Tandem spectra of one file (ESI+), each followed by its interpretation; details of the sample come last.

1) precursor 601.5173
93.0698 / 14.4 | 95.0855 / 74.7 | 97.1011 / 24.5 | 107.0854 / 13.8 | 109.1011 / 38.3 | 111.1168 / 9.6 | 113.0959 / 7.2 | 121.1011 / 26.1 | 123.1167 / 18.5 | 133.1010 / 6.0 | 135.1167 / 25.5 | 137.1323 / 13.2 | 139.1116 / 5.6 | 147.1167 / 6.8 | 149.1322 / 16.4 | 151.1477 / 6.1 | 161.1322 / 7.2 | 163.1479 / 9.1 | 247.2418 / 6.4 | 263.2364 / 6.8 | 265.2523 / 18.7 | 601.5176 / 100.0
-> C39H69O4+; most likely C39H70O5 as [M+H-H2O]+. No structure assigned. Confidence 0.83. tR 3308 s.

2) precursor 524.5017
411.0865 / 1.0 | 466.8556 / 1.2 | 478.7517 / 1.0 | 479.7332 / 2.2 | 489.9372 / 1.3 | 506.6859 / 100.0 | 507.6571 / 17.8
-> Best ion formula, uncertain: C33H66NO3+. A better scan would help confirm this. Much of the strong signal is not assigned to this ion. tR 3309 s.

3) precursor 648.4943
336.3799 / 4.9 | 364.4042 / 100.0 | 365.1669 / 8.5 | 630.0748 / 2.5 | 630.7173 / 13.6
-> Ion formula C35H71NO7P+; adduct and structure open. Class: Glycerophospholipids. A better scan would help confirm this. Confidence 0.97. tR 3312 s.

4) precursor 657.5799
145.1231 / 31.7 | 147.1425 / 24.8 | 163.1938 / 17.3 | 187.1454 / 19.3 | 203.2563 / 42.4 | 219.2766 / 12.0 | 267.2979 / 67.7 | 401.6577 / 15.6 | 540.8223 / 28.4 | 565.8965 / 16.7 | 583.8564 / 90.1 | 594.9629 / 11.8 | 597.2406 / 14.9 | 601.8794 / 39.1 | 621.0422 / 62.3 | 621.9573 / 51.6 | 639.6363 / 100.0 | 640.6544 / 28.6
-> Ion formula C43H77O4+; adduct and structure open. A better scan would help confirm this. tR 3315 s.

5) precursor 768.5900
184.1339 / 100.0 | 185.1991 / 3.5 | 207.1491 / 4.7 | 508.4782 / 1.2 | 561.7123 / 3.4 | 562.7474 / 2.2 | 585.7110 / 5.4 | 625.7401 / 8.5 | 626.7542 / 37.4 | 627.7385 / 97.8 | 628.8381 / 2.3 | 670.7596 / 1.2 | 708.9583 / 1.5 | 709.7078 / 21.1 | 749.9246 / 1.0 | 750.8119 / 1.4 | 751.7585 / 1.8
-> Likely the lipid PC 36:2 (C44H84NO8P, [M+H-H2O]+). Much of the strong signal is not assigned to this ion. tR 3322 s.

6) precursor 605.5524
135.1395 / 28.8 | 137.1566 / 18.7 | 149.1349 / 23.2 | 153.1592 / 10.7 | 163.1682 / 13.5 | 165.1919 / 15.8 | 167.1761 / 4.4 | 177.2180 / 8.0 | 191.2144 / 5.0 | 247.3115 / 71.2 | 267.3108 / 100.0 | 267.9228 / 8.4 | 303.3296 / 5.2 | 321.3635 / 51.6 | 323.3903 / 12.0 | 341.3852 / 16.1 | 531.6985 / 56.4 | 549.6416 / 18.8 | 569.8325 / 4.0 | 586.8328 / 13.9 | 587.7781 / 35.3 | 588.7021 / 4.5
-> Best ion formula, uncertain: C39H73O4+. A better scan would help confirm this. tR 3335 s.

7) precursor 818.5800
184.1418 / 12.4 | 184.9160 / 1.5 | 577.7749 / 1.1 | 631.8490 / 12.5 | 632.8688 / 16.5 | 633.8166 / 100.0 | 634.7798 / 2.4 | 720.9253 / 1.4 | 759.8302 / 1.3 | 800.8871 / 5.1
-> Best ion formula, uncertain: C44H83NO10P+. What was isolated is the M+2 isotope of that ion. tR 3339 s.

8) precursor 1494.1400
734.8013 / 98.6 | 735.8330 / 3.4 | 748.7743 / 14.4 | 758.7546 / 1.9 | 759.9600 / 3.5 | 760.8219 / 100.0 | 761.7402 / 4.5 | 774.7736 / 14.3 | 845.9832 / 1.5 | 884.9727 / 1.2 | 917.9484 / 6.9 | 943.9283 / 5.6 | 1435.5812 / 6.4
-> Best ion formula, uncertain: C80H164N2NaO16P2+. This ion alone may not settle the call. Much of the strong signal is not assigned to this ion. tR 3348 s.

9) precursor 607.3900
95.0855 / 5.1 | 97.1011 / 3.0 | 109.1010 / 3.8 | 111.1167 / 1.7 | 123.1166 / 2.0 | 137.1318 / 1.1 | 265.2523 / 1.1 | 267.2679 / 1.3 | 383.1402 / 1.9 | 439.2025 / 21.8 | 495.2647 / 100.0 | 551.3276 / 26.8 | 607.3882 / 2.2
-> Mass differences fit C4H8 to 551.3276. C38H56O4P+; most likely C38H55O4P as [M+H]+. No structure assigned. Class: Organic phosphoric acids and derivatives. Confidence 0.87. tR 3365 s.
Ranked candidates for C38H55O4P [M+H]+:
  CC(C)(C)c1ccc(OP(=O)(Oc2ccc(C(C)(C)C)cc2C(C)(C)C)Oc2ccc(C(C)(C)C)cc2C(C)(C)C)cc1 (in silico) 0.16
  (2-tert-butylphenyl) bis(2,4-ditert-butylphenyl) phosphate, CC(C)(C)c1ccc(OP(=O)(Oc2ccccc2C(C)(C)C)Oc2ccc(C(C)(C)C)cc2C(C)(C)C)c(C(C)(C)C)c1 0.04
  other 0.80

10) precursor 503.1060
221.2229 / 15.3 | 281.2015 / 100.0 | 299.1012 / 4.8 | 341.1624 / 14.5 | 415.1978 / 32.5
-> Best ion formula, uncertain: C16H34NaO8P2S2+. Confidence 0.54. tR 3370 s.

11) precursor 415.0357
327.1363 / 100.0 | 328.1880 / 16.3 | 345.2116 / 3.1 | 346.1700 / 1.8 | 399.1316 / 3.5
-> Likely inorganic or metal-containing ion. A better scan would help confirm this. Confidence 0.78. tR 3370 s.

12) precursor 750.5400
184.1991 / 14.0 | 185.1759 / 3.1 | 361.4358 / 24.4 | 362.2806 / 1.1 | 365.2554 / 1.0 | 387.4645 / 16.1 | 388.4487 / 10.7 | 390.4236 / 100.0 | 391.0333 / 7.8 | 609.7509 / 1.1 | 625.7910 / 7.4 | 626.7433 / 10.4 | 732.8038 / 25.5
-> Best ion formula, uncertain: C43H77NO7P+. A better scan would help confirm this. Much of the strong signal is not assigned to this ion. tR 3385 s.

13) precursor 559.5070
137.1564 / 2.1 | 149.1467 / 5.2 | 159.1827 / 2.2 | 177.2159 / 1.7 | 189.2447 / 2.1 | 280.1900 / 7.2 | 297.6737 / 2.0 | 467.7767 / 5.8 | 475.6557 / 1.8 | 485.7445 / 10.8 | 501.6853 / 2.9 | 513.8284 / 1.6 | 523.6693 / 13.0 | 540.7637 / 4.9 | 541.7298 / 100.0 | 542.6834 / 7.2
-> Likely inorganic or metal-containing ion. Confidence 0.65. tR 3395 s.

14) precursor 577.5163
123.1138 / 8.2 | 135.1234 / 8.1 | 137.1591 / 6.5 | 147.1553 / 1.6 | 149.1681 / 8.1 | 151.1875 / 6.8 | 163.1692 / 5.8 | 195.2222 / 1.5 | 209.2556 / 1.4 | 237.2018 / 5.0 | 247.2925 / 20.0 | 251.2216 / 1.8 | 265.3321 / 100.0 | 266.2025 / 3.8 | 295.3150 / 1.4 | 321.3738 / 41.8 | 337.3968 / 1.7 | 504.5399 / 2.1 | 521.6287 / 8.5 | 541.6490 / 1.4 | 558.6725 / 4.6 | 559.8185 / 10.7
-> Ion formula C37H69O4+; adduct and structure open. A better scan would help confirm this. tR 3396 s.

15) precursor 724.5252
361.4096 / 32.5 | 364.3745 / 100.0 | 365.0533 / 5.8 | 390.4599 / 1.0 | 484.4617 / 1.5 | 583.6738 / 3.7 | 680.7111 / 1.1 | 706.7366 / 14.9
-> Best ion formula, uncertain: C41H75NO7P+. Much of the strong signal is not assigned to this ion. tR 3397 s.

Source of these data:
Source: Homo sapiens
Acquired on: LTQ Orbitrap Velos
Method: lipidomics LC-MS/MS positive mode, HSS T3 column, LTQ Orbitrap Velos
Treatment: icMERS-CoV infection
Material: primary human airway epithelial cells
Time: 48 h
Dataset: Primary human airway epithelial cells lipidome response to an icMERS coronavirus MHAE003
